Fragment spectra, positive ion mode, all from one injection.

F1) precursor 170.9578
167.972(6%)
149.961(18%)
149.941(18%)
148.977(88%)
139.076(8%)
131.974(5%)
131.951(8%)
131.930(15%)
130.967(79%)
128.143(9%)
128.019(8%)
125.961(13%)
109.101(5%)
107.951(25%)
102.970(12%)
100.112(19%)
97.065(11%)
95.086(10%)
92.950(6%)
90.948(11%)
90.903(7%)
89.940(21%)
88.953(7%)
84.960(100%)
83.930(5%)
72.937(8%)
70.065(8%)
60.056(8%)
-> Reads as inorganic or metal-containing ion. Confidence 0.80. Observed at 0.2 min.

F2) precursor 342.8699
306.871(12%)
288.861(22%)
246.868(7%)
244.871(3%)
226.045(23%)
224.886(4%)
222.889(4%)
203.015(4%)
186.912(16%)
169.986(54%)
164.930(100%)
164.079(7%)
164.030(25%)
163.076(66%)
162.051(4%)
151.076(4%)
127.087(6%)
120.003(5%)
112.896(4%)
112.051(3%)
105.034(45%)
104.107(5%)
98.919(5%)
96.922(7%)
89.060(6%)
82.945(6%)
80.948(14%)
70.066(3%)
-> By mass alone: 127.087 C6H11N2O+, 89.060 C4H9O2+. Observed at 0.3 min.

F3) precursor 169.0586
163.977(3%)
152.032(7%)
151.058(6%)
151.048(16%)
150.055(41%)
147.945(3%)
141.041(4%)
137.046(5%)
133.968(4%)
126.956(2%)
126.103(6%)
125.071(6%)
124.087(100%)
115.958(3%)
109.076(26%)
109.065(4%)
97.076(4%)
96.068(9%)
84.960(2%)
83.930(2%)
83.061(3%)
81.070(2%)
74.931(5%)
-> Ion formula C5H10N2NaO3+; adduct and structure open. Some main peaks are unassigned, so the spectrum may be mixed. Observed at 0.3 min.

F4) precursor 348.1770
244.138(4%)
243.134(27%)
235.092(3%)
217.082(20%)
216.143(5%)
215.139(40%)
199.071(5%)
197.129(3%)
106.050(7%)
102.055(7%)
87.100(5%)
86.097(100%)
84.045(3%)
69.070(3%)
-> [M+H]+ of C14H25N3O7; a weak lead is Ile-Glu-Ser, CCC(C)C(N)C(=O)NC(CCC(=O)O)C(=O)NC(CO)C(=O)O or something close to it. Confidence 0.57. Observed at 0.4 min.
Fragment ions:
  86.097: C5H12N+
  102.055: C4H8NO2+
  106.050: C3H8NO3+
  199.071: C8H11N2O4+
  215.139: C10H19N2O3+
  217.082: C8H13N2O5+
  243.134: C11H19N2O4+
Structure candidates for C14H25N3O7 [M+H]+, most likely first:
  0.57 Ile-Glu-Ser, CCC(C)C(N)C(=O)NC(CCC(=O)O)C(=O)NC(CO)C(=O)O
  0.05 Leu-Glu-Ser, CC(C)CC(N)C(=O)NC(CCC(=O)O)C(=O)NC(CO)C(=O)O
  0.38 other

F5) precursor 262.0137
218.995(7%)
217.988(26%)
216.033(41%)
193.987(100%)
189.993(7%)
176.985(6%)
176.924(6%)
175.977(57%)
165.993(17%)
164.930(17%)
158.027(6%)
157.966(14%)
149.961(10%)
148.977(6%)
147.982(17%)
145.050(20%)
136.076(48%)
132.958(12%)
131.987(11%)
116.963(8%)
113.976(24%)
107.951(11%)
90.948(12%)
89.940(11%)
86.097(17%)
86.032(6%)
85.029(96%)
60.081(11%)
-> Reads as inorganic or metal-containing ion. Confidence 0.80. Observed at 0.4 min.

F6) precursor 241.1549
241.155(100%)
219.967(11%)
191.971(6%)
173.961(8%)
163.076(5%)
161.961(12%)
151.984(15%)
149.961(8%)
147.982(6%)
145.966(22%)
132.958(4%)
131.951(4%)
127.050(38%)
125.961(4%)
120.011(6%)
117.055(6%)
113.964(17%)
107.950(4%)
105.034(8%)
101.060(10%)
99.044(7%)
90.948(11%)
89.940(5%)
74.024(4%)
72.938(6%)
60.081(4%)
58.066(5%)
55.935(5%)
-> Tentative composition C12H21N2O3+. A better scan would help confirm this. Observed at 0.4 min.

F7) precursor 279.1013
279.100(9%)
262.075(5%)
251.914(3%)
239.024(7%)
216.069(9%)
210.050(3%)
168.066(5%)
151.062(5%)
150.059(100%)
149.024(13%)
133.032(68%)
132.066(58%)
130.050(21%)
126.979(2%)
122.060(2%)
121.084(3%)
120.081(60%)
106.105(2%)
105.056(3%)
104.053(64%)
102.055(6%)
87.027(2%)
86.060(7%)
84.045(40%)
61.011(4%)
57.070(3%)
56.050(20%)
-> [M+H]+ of C10H18N2O5S, probably gamma-Glutamylmethionine, CSCCC(NC(=O)CCC(N)C(=O)O)C(=O)O. Likely class: Carboxylic acids and derivatives. Confidence 0.83. Observed at 0.5 min.
Fragment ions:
  56.050: C3H6N+
  61.011: C2H5S+
  84.045: C4H6NO+
  86.060: C4H8NO+
  102.055: C4H8NO2+ from *CCC(N)C(=O)O
  104.053: C4H10NS+
  120.081: C8H10N+
  130.050: C5H8NO3+ from *C(=O)CCC(N)C(=O)O
  132.066: C5H10NO3+ from *C(=O)CCC(N)C(=O)O
  133.032: C5H9O2S+ from *C(CCSC)C(=O)O
  149.024: C8H5O3+
  150.059: C5H12NO2S+ from *NC(CCSC)C(=O)O
  168.066: C8H10NO3+
  216.069: C9H14NO3S+
  262.075: C10H16NO5S+
  279.100: C10H19N2O5S+ (precursor)
Structure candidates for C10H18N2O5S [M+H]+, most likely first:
  0.83 gamma-Glutamylmethionine, CSCCC(NC(=O)CCC(N)C(=O)O)C(=O)O
  0.17 other

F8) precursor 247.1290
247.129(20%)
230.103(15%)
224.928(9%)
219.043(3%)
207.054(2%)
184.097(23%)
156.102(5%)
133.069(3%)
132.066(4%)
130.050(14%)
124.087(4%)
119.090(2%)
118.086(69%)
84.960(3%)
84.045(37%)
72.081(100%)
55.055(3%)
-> Tentatively gamma-glutamylvaline, CC(C)C(NC(=O)CCC(N)C(=O)O)C(=O)O (C10H18N2O5, [M+H]+). Confidence 0.70. Observed at 0.5 min.
Fragment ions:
  72.081: C4H10N+
  84.045: C4H6NO+
  118.086: C5H12NO2+
  130.050: C5H8NO3+
  132.066: C5H10NO3+
  156.102: C8H14NO2+
  184.097: C9H14NO3+
  230.103: C10H16NO5+
  247.129: C10H19N2O5+ (precursor)
Structure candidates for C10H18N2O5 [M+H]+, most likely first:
  0.70 gamma-glutamylvaline, CC(C)C(NC(=O)CCC(N)C(=O)O)C(=O)O
  0.04 2-amino-5-[[(1S)-1-carboxybutyl]amino]-5-oxopentanoic acid, CCCC(NC(=O)CCC(N)C(=O)O)C(=O)O
  0.26 other

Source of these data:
Source: Mus musculus
MS platform: Q Exactive
This injection: method: C18 positive mode DDA Q Exactive; material: serum
Title: Maternal Infant Mouse Antibiotics
Tags: antibiotics, milk
